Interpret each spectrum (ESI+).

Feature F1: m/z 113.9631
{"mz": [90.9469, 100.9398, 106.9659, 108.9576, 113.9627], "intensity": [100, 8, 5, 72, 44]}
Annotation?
Likely iron adduct ion: FeC2H4NO+. Confidence 0.96. Eluted at 754 s.

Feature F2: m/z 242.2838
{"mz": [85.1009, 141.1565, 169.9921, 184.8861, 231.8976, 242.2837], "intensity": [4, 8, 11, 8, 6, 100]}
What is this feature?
The ion is C16H36N+. Eluted at 742 s.

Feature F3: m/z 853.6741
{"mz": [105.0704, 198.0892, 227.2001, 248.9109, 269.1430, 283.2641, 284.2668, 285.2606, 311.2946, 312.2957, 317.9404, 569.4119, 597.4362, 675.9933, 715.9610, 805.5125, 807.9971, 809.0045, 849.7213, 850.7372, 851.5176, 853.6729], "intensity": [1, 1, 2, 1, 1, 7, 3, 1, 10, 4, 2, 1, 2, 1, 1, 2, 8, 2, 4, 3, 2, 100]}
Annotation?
Ion formula probably C48H94NaO10+. This ion alone may not settle the call. Eluted at 700 s.

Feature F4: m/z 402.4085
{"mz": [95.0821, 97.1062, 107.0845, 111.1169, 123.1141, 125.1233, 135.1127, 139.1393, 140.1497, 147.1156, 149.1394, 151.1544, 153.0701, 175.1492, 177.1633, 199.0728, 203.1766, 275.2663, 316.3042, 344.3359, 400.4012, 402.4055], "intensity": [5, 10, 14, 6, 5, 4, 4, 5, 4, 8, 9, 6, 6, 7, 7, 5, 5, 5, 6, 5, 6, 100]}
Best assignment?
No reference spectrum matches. No confident formula. Fragments with one fitting formula: 149.1394 C5H17N4O+, 147.1156 C11H15+, 111.1169 C8H15+, 107.0845 C8H11+. Eluted at 709 s.

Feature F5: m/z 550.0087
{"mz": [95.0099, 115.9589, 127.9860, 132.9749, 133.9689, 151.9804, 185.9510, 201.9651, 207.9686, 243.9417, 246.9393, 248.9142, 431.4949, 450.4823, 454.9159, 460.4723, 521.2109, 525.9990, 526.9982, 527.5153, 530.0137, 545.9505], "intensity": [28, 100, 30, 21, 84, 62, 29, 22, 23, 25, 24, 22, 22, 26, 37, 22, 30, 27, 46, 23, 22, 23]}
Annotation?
Likely inorganic or metal-containing ion. A better scan would help confirm this. Confidence 0.67. Eluted at 670 s.

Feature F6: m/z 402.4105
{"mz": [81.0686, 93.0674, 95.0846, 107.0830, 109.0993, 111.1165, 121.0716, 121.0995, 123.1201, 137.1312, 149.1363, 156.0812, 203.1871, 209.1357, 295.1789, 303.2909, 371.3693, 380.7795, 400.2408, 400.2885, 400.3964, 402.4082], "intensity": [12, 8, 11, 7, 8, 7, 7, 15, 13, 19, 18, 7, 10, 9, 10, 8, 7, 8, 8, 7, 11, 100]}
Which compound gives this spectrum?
Ion formula probably C28H52N+. A better scan would help confirm this. Eluted at 710 s.

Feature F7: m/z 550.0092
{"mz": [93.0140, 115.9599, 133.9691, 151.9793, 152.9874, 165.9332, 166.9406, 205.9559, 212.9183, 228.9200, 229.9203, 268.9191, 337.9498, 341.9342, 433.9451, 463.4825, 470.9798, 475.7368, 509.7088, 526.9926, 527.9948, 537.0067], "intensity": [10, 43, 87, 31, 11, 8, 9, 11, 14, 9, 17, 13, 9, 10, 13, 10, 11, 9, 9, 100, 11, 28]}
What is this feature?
Likely inorganic or metal-containing ion. Confidence 0.65. Eluted at 668 s.

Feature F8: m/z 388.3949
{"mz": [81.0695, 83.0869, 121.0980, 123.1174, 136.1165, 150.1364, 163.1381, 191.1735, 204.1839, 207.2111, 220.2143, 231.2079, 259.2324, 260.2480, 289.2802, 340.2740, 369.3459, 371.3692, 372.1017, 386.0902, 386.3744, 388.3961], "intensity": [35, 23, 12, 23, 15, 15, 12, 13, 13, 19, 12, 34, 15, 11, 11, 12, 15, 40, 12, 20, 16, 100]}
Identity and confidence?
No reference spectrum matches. No confident formula. Precursor loses NH3 to 371.3692. Fragments with one fitting formula: 81.0695 C6H9+. Eluted at 710 s.

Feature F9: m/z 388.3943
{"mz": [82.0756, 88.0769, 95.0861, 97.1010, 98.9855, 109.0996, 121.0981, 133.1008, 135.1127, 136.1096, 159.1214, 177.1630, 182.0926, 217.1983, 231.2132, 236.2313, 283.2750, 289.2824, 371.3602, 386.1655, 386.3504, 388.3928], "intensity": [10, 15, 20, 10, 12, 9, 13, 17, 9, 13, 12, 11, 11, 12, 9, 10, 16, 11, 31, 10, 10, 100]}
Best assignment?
Ion formula probably C27H50N+. A better scan would help confirm this. Some main peaks are unassigned, so the spectrum may be mixed. Eluted at 711 s.

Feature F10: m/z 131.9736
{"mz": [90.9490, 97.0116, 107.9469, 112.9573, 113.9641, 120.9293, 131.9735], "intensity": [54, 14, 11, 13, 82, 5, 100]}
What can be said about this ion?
Likely inorganic or metal-containing ion. Confidence 0.80. Eluted at 665 s.

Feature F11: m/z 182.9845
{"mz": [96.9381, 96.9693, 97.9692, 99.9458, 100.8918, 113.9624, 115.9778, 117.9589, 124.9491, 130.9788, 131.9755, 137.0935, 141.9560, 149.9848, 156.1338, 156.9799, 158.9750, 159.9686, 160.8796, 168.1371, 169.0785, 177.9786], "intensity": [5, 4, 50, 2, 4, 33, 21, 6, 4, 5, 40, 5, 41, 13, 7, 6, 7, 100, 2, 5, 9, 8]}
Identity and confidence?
Likely inorganic or metal-containing ion. Confidence 0.80. Eluted at 682 s.

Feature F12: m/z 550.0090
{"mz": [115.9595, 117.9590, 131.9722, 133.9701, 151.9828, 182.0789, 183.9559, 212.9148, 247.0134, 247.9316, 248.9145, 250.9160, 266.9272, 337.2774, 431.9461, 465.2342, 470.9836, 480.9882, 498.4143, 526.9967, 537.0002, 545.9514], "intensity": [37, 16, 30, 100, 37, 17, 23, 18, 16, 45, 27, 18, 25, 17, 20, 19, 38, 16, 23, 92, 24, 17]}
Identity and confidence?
Likely inorganic or metal-containing ion. Confidence 0.65. Eluted at 672 s.

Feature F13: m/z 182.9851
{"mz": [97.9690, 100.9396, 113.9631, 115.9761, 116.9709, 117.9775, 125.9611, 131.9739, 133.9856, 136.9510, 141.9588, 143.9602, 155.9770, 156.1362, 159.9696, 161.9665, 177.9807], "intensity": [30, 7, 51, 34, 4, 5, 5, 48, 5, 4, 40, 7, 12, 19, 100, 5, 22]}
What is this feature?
Likely inorganic or metal-containing ion. Confidence 0.80. Eluted at 681 s.

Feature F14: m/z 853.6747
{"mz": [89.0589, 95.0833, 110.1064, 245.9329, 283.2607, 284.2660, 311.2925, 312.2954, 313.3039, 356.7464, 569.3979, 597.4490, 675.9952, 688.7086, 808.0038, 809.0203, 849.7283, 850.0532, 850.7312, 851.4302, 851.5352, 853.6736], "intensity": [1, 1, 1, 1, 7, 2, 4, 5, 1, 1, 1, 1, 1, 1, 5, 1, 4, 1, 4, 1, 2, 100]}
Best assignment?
Ion formula probably C48H94NaO10+. This ion alone may not settle the call. Eluted at 702 s.

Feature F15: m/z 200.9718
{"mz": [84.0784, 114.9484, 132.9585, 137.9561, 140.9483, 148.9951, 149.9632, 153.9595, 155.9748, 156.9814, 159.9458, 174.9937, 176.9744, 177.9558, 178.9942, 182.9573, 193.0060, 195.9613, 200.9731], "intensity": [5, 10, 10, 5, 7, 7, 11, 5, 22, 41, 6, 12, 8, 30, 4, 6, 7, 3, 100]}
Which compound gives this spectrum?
Likely inorganic or metal-containing ion. Confidence 0.80. Eluted at 736 s.

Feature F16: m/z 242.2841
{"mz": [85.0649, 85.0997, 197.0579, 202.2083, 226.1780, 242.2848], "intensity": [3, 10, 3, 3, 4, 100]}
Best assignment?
The ion is C16H36N+. Eluted at 705 s.

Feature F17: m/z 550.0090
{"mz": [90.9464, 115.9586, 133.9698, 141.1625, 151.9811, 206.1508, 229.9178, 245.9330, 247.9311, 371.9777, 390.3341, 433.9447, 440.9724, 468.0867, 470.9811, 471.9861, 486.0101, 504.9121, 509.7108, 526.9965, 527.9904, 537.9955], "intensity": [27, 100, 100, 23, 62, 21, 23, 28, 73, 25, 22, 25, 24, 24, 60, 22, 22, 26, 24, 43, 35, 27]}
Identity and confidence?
Likely inorganic or metal-containing ion. A better scan would help confirm this. Confidence 0.63. Eluted at 671 s.

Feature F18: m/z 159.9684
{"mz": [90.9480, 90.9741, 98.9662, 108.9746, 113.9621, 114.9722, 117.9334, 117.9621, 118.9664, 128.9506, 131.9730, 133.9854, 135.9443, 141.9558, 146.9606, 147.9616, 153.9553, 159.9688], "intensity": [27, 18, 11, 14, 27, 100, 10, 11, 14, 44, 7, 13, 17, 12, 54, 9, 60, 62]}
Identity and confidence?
Likely inorganic or metal-containing ion. Confidence 0.80. Eluted at 678 s.

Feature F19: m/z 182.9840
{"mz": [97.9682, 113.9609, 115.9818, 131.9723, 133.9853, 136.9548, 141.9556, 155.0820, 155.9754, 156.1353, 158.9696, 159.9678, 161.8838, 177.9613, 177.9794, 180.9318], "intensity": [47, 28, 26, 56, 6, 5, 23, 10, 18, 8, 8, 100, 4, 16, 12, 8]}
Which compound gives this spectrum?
Likely inorganic or metal-containing ion. Confidence 0.80. Eluted at 682 s.

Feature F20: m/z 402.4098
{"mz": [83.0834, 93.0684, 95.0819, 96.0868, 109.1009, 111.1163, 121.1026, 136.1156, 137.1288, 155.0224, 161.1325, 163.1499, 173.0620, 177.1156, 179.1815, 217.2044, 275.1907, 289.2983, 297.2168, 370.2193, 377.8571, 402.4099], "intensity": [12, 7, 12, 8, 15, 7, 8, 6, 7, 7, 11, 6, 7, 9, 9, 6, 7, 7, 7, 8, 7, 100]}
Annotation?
Ion formula probably C28H52N+. Eluted at 711 s.

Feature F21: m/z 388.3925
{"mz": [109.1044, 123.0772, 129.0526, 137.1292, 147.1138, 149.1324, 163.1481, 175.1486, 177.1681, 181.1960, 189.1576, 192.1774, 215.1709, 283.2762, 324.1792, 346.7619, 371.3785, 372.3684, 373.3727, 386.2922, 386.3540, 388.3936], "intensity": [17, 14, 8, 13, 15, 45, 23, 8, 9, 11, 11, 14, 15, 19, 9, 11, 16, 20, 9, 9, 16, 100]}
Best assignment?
Ion formula probably C27H50N+. Eluted at 712 s.

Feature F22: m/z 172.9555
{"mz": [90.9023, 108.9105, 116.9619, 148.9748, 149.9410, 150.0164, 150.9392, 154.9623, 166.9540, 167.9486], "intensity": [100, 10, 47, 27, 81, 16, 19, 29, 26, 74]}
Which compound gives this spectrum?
Likely inorganic or metal-containing ion. Confidence 0.65. Eluted at 681 s.

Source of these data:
Organism: Homo sapiens
Mass spectrometer: maXis
Preparation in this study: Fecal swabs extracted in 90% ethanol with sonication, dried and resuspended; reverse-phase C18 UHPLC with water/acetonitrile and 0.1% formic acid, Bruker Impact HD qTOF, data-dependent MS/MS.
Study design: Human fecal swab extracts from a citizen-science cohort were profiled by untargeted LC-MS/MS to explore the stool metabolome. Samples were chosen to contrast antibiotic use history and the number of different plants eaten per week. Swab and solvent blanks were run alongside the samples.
Extract: 90% ethanol
Material: feces (swab extract)
Title: AMG 500 09202016
